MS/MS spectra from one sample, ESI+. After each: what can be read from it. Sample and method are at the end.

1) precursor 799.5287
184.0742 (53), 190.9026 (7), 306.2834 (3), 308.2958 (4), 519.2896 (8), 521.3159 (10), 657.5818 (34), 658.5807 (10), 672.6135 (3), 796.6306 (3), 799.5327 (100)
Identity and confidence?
Assigned ions: 519.2896 C24H44N2O8P+, 308.2958 C20H38NO+, 306.2834 C20H36NO+, 184.0742 C5H15NO4P+. A weak lead: PS 36:5, C42H72NO10P, [M+NH4]+. tR 628 s.

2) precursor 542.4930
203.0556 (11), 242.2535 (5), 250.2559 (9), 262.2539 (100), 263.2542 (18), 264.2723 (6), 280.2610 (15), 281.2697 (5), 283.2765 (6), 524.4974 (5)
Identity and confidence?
A weak lead: Cer 36:4;O2, C36H65NO3, [M+H-H2O]+. Another ion of the same compound would help confirm this. Estimated probability 0.52. tR 640 s.

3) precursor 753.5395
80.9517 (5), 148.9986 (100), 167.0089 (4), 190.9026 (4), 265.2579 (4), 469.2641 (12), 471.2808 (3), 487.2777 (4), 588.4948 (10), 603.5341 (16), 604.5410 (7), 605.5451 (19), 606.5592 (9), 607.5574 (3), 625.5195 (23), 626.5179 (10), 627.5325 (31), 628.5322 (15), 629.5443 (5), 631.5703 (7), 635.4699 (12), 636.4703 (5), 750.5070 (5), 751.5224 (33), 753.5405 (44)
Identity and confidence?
Fragment formulas: 631.5703 C39H76NaO4+, 167.0089 C2H9NaO5P+, 148.9986 C2H7NaO4P+. Likely formula C41H79O8P ([M+Na]+, ion C41H79NaO8P+). Estimated probability 0.92. tR 651 s.
Candidates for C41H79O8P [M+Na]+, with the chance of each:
  CCCCCCCCC=CCCCCCCCC(=O)OC(COC(=O)CCCCCCCCCCCCCCCCC)COP(=O)(O)OCC: 0.30
  CCCCCCCCC=CCCCCCCCC(=O)OC(COC(=O)CCCCCCCCCCCCCCCCC)COP(=O)(OC)OC (in silico): 0.04
  CCCCCCCCC=CCCCCCCCCCC(=O)OC(COC(=O)CCCCCCCCCCCCCCC)COP(=O)(O)OCC: 0.04
  CCCCC=CCCCCCCCC(=O)OC(COC(=O)CCCCCCCCCCCCCCCCCCCCC)COP(=O)(O)OCC: 0.04
  not listed: 0.58

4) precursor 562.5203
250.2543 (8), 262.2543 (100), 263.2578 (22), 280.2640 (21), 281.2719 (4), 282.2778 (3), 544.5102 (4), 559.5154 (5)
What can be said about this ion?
Assigned ions: 280.2640 C18H34NO+, 262.2543 C18H32N+, 250.2543 C17H32N+. Probably Cer 36:3;O2, C36H67NO3, as [M+H]+. Estimated probability 0.77. tR 664 s.

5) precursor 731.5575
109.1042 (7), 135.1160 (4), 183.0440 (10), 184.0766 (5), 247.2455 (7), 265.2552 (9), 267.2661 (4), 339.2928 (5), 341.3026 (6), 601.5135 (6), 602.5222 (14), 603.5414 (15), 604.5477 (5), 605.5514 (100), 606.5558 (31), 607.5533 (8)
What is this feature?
Main product ions: 603.5414 C39H71O4+, 339.2928 C21H39O3+, 265.2552 C18H33O+, 247.2455 C18H31+. Likely CCCCCCCCC=CCCCCCCCC(=O)OC(COC(=O)CCCCCCCCCCCCCCCCC)COP(=O)(O)OCC or a close isomer (C41H79O8P, [M+H]+). Likely class: Glycerophospholipids. Estimated probability 0.79. tR 566 s.
Candidates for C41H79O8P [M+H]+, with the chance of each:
  CCCCCCCCC=CCCCCCCCC(=O)OC(COC(=O)CCCCCCCCCCCCCCCCC)COP(=O)(O)OCC: 0.33
  CCCCCCCCCCC=CCCCCCCCCCCCC(=O)OC(COC(=O)CCCCCCCCCCC)COP(=O)(O)OCC: 0.04
  not listed: 0.63

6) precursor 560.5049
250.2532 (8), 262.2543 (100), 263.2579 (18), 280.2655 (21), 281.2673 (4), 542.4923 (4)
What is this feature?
Peaks explained: 542.4923 C36H64NO2+, 280.2655 C18H34NO+, 262.2543 C18H32N+, 250.2532 C17H32N+. A weak lead: Cer 36:4;O2, C36H65NO3, [M+H]+. Estimated probability 0.51. tR 639 s.

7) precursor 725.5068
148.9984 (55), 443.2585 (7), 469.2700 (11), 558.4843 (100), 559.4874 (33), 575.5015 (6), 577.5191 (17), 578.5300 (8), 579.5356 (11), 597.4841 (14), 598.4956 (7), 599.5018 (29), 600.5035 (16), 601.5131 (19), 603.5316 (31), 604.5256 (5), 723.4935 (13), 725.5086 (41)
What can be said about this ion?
Best ion formula, uncertain: C41H74O8P+. This scan alone may not settle the call. Estimated probability 0.62. tR 660 s.
Candidates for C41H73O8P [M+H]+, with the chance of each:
  CCCCCC=CCC=CCCCCCCCC(=O)OCC(COP(=O)(O)OCC)OC(=O)CCCCCCCC=CCC=CCCCCC: 0.25
  CCC=CCC=CCC=CCCCCCCCCCC(=O)OC(COC(=O)CCCCCCCC=CCCCCCC)COP(=O)(O)OCC: 0.05
  not listed: 0.70

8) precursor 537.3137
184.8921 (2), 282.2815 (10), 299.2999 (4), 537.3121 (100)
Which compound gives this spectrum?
Best ion formula, uncertain: C31H47NaO4P+. Another ion of the same compound would help confirm this. tR 573 s.

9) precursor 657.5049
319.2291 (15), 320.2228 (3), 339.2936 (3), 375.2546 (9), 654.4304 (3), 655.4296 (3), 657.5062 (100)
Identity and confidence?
Best ion formula, uncertain: C39H70NaO6+. tR 671 s.

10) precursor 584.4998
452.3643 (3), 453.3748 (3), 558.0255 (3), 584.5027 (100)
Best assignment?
Best ion formula, uncertain: C38H66NO3+. This scan alone may not settle the call. Estimated probability 0.68. tR 664 s.

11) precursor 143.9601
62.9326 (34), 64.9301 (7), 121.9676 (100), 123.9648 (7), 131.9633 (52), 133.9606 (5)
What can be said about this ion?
Reads as inorganic or metal-containing ion. Estimated probability 0.80. tR 676 s.

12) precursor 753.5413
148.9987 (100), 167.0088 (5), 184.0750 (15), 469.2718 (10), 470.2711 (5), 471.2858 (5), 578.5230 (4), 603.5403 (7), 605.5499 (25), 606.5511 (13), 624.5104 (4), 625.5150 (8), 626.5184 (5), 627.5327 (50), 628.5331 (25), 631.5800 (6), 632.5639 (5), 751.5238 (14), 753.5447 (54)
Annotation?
Fragments: 469.2718 C23H43NaO6P+, 148.9987 C2H7NaO4P+. Likely formula C41H79O8P ([M+Na]+, ion C41H79NaO8P+). Estimated probability 0.94. tR 593 s.
Candidates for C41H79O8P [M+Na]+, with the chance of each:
  CCCCCCCCC=CCCCCCCCC(=O)OC(COC(=O)CCCCCCCCCCCCCCCCC)COP(=O)(O)OCC: 0.30
  CCCCCCCCC=CCCCCCCCC(=O)OC(COC(=O)CCCCCCCCCCCCCCCCC)COP(=O)(OC)OC (in silico): 0.04
  CCCCCCCCC=CCCCCCCCCCC(=O)OC(COC(=O)CCCCCCCCCCCCCCC)COP(=O)(O)OCC: 0.04
  CCCCC=CCCCCCCCC(=O)OC(COC(=O)CCCCCCCCCCCCCCCCCCCCC)COP(=O)(O)OCC: 0.04
  not listed: 0.58

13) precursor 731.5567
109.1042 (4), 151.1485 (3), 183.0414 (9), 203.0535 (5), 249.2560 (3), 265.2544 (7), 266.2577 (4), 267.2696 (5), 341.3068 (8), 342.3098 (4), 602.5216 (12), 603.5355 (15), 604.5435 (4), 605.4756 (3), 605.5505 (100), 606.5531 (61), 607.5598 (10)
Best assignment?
Assigned ions: 341.3068 C21H41O3+, 183.0414 C5H12O5P+. Likely CCCCCCCCC=CCCCCCCCC(=O)OC(COC(=O)CCCCCCCCCCCCCCCCC)COP(=O)(O)OCC or a close isomer (C41H79O8P, [M+H]+). Estimated probability 0.79. tR 599 s.
Candidates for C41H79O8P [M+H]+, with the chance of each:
  CCCCCCCCC=CCCCCCCCC(=O)OC(COC(=O)CCCCCCCCCCCCCCCCC)COP(=O)(O)OCC: 0.28
  CCCCCCCCCCC=CCCCCCCCCCCCC(=O)OC(COC(=O)CCCCCCCCCCC)COP(=O)(O)OCC: 0.04
  not listed: 0.68

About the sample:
Source given for the study: food metagenome
Mass spectrometer: maXis
Method: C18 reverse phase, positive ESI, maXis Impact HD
Material: food
Extract: ethanol-water
Project: GFOP - Food - Plate1-26;28
